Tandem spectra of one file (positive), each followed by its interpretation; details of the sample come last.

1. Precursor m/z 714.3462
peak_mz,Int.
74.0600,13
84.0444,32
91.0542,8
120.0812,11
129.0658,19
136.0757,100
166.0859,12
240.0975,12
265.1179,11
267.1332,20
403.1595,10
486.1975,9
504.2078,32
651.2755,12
Tentative composition C34H48N7O10+. Confidence 0.80. Observed at 252 s.
Peaks:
651.2755 C32H39N6O9+ loss of C2H9NO
504.2078 C23H30N5O8+
486.1975 C23H28N5O7+
403.1595 C18H27O10+
267.1332 C13H19N2O4+
265.1179 C13H17N2O4+
240.0975 C10H14N3O4+
166.0859 C9H12NO2+
136.0757 C8H10NO+
129.0658 C5H9N2O2+
120.0812 C8H10N+
91.0542 C7H7+
84.0444 C4H6NO+
74.0600 C3H8NO+

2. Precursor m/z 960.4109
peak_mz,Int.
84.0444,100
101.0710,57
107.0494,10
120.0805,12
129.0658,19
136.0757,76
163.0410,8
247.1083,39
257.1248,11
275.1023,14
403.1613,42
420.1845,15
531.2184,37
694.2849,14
Small ions: 136.0757 C8H10NO+, 129.0658 C5H9N2O2+, 120.0805 C8H10N+, 107.0494 C7H7O+, 101.0710 C4H9N2O+, 84.0444 C4H6NO+. Formula: undetermined. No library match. Observed at 261 s.

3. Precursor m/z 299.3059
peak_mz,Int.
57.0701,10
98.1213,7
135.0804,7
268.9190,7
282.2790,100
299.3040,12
Likely formula C18H38N2O ([M+H]+, ion C18H39N2O+). Confidence 0.75. Observed at 410 s.
Chance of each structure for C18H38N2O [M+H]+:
N-(2-aminoethyl)hexadecanamide, CCCCCCCCCCCCCCCC(=O)NCCN: 0.25
none of these: 0.75
Peaks:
299.3040 C18H39N2O+ precursor
282.2790 C18H36NO+ loss of NH3
57.0701 C4H9+

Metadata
Organism or sample type: Homo sapiens
Acquired on: Q Exactive
Treatment: after Trikafta
Clinical group: cystic fibrosis
Study: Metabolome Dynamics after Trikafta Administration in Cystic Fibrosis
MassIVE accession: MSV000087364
